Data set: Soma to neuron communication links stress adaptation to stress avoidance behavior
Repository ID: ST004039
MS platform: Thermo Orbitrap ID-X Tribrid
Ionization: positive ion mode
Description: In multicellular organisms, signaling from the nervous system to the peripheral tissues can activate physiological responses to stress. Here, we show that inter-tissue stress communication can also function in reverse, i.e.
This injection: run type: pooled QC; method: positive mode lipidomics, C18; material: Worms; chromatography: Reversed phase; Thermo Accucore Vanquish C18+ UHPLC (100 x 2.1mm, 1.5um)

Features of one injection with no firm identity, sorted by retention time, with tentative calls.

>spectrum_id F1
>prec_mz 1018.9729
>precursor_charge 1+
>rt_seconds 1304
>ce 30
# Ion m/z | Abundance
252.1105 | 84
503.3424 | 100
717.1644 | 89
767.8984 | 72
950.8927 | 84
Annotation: Ion formula probably C65H128NO6+. This scan alone may not settle the call. Some main peaks are unassigned, so the spectrum may be mixed.

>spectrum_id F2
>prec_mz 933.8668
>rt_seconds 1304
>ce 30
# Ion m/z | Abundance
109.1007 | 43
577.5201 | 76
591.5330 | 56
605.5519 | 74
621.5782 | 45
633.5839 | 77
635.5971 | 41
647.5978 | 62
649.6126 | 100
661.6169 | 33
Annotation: Ion formula probably C59H114NO6+. The spectrum may be mixed.

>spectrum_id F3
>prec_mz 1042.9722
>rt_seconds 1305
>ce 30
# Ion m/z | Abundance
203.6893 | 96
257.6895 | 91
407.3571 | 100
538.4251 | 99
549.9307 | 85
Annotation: Ion formula probably C67H128NO6+. This scan alone may not settle the call. Some main peaks are unassigned, so the spectrum may be mixed.

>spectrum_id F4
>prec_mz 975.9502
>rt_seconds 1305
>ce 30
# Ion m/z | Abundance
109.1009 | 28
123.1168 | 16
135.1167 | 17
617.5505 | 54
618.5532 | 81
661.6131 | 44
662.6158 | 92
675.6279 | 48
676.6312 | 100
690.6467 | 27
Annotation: By mass alone: 135.1167 C10H15+, 123.1168 C9H15+, 109.1009 C8H13+. The spectrum may be mixed.

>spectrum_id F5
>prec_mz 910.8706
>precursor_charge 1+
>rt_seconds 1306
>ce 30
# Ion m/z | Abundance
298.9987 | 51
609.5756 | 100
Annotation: Ion formula probably C57H114NO6+. What was isolated is the M+2 isotope of that ion. The spectrum may be mixed.

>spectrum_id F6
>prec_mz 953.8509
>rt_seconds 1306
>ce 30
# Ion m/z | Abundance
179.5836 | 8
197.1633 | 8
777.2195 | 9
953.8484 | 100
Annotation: Composition C60H114NaO6+; not identified further. Another ion of the same compound would help confirm this.

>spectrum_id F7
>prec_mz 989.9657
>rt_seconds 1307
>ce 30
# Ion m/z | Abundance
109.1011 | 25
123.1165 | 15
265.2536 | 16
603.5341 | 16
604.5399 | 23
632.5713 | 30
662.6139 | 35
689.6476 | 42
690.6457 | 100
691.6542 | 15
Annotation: By mass alone: 123.1165 C9H15+, 109.1011 C8H13+. The spectrum may be mixed.

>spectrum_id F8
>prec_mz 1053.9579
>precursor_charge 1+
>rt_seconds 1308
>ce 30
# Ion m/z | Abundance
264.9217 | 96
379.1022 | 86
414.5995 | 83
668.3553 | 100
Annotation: Ion formula probably C68H126NO6+. What was isolated is the M+1 isotope of that ion.

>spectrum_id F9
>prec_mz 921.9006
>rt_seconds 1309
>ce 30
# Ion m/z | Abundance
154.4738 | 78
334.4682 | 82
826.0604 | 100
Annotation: Ion formula probably C59H118NO5+. What was isolated is the M+1 isotope of that ion.

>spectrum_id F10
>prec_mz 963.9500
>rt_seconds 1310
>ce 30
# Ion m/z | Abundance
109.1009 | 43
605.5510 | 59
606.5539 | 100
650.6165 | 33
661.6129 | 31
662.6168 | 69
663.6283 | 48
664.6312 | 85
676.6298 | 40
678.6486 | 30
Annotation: By mass alone: 109.1009 C8H13+. The spectrum may be mixed.

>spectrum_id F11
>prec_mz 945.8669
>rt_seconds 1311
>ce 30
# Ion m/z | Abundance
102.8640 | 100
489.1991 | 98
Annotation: Ion formula probably C60H114NO6+. What was isolated is the M+1 isotope of that ion. The spectrum may be mixed.

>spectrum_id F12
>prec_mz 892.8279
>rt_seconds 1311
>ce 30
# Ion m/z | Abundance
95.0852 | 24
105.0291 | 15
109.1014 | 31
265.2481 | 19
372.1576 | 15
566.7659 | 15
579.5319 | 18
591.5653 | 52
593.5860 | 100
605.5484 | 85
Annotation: By mass alone: 109.1014 C8H13+, 95.0852 C7H11+. The spectrum may be mixed.

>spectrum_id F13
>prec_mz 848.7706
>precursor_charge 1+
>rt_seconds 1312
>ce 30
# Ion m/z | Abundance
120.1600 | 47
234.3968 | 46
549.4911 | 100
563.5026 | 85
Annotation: Ion formula probably C53H102NO6+.

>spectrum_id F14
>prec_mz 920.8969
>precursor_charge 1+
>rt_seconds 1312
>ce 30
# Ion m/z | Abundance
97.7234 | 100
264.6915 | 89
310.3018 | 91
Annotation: Ion formula probably C59H118NO5+. This scan alone may not settle the call. Some main peaks are unassigned, so the spectrum may be mixed.

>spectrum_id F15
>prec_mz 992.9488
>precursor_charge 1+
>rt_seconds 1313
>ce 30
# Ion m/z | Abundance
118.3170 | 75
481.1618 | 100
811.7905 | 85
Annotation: Ion formula probably C63H124NO6+. What was isolated is the M+2 isotope of that ion.

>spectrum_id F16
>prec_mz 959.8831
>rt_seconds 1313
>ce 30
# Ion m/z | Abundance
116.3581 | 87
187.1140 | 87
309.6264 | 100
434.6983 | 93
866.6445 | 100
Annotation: Ion formula probably C61H116NO6+. What was isolated is the M+1 isotope of that ion.

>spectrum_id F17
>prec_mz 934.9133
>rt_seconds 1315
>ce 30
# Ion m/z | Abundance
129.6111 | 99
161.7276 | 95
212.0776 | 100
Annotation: Ion formula probably C60H120NO5+. This scan alone may not settle the call. Some main peaks are unassigned, so the spectrum may be mixed.

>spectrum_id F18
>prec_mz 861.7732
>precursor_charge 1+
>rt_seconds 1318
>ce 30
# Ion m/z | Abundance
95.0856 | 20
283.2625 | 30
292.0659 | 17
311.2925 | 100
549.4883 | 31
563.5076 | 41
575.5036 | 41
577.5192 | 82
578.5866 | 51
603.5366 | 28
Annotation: Composition C54H102NO6+; not identified further. Likely class: Glycerolipids. What was isolated is the M+1 isotope of that ion. Estimated probability 0.95.

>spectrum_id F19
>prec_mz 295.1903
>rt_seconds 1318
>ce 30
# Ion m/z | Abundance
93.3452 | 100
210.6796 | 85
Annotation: Ion formula probably C17H27O4+. Possibly formed in the source. Some main peaks are unassigned, so the spectrum may be mixed.

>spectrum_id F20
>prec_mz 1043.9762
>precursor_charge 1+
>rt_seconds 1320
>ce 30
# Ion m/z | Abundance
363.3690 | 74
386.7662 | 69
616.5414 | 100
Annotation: Ion formula probably C67H128NO6+. What was isolated is the M+1 isotope of that ion.

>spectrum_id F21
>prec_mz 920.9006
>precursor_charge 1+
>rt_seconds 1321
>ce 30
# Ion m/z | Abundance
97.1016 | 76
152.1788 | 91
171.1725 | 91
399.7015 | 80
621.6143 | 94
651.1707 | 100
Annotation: Ion formula probably C59H118NO5+. Some main peaks are unassigned, so the spectrum may be mixed.

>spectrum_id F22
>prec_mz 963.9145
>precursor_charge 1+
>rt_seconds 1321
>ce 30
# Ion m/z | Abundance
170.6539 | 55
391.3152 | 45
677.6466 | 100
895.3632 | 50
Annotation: Ion formula probably C61H120NO6+. What was isolated is the M+1 isotope of that ion.

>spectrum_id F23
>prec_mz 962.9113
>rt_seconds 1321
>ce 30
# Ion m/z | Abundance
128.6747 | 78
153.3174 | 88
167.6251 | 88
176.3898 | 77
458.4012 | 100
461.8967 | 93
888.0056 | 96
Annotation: Ion formula probably C61H120NO6+. This scan alone may not settle the call. Some main peaks are unassigned, so the spectrum may be mixed.

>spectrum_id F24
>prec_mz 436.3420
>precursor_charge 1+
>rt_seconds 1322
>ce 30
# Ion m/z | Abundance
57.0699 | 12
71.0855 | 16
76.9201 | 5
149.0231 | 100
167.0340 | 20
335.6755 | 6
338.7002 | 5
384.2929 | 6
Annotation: Likely formula C26H42O4 ([M+NH4]+, ion C26H46NO4+). Likely class: Benzene and substituted derivatives. Estimated probability 0.92.
Ranked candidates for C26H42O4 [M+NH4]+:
  Dinonyl phthalate, CCCCCCCCCOC(=O)c1ccccc1C(=O)OCCCCCCCCC, p=0.11
  Octyl decyl phthalate, CCCCCCCCCCOC(=O)c1ccccc1C(=O)OCCCCCCCC, p=0.05
  1-O-heptyl 2-O-undecyl benzene-1,2-dicarboxylate, CCCCCCCCCCCOC(=O)c1ccccc1C(=O)OCCCCCCC, p=0.04
  bis(2-ethylheptyl) benzene-1,2-dicarboxylate, CCCCCC(CC)COC(=O)c1ccccc1C(=O)OCC(CC)CCCCC, p=0.03
  not listed, p=0.77
Peaks:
  57.0699: C4H9+
  71.0855: C5H11+
  149.0231: C8H5O3+
  167.0340: C8H7O4+

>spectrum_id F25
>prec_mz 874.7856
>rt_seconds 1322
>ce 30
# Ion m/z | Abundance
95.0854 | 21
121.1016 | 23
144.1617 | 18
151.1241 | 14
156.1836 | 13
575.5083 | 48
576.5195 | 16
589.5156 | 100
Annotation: Composition C55H104NO6+; not identified further.

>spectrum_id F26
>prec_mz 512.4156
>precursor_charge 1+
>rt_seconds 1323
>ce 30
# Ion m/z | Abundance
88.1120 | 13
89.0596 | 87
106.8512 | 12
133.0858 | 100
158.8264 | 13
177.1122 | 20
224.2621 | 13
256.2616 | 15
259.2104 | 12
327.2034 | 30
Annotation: Ion formula probably C26H58NO8+. The call may need more than this one scan. Estimated probability 0.83.
Ranked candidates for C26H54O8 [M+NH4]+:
  Dodecylheptaglycol, CCCCCCCCCCCCOCCOCCOCCOCCOCCOCCOCCO, p=0.44
  not listed, p=0.56
Peaks:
  89.0596: C4H9O2+
  133.0858: C6H13O3+
  177.1122: C8H17O4+

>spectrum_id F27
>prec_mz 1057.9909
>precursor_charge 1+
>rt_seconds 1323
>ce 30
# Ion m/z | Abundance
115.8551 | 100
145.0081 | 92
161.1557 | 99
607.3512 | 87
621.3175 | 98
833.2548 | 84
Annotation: Ion formula probably C68H130NO6+. What was isolated is the M+1 isotope of that ion.

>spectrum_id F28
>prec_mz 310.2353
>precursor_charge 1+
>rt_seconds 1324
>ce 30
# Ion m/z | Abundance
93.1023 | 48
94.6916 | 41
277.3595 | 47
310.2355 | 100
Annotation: Composition C16H33NNaO3+; not identified further. Another ion of the same compound would help confirm this. Some main peaks are unassigned, so the spectrum may be mixed.

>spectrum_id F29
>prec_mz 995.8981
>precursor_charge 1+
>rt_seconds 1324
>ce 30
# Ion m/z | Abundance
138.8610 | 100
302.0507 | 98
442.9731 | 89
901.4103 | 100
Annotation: Composition C63H120NaO6+; not identified further. Another ion of the same compound would help confirm this.

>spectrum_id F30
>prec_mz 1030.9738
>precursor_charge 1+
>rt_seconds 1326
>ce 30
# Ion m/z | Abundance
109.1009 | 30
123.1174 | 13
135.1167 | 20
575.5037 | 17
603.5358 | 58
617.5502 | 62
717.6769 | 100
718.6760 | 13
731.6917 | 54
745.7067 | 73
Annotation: Composition C66H128NO6+; not identified further. Likely class: Glycerolipids. Estimated probability 0.99.
Peaks:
  109.1009: C8H13+
  123.1174: C9H15+
  135.1167: C10H15+
  575.5037: C37H67O4+
  617.5502: C40H73O4+
  731.6917: C48H91O4+
  745.7067: C49H93O4+

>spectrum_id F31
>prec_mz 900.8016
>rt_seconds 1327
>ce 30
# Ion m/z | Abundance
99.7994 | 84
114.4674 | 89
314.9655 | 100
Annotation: Ion formula probably C57H106NO6+. This scan alone may not settle the call. Some main peaks are unassigned, so the spectrum may be mixed.

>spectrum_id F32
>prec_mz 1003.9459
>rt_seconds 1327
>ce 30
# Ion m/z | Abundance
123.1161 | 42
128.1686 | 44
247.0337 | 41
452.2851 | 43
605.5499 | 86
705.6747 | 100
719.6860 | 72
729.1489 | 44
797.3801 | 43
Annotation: Ion formula probably C64H124NO6+. What was isolated is the M+1 isotope of that ion.

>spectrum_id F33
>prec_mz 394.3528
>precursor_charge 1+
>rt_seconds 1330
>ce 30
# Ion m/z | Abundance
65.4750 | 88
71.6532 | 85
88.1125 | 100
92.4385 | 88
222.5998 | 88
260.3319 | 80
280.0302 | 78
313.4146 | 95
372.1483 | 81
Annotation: Ion formula probably C21H48NO5+. This scan alone may not settle the call. Some main peaks are unassigned, so the spectrum may be mixed.

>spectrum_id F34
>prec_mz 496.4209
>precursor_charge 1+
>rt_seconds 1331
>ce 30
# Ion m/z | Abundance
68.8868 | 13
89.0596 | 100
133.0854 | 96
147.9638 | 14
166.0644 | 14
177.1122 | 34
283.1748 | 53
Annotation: Likely formula C26H54O7 ([M+NH4]+, ion C26H58NO7+). Estimated probability 0.90.
Ranked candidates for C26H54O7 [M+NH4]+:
  3,6,9,12,15,18-Hexaoxadotriacontan-1-ol, CCCCCCCCCCCCCCOCCOCCOCCOCCOCCOCCO, p=0.30
  CCCCCCCCCCCCC(C)OCCOCCOCCOCCOCCOCCO (in silico), p=0.07
  not listed, p=0.63
Peaks:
  283.1748: C12H27O7+
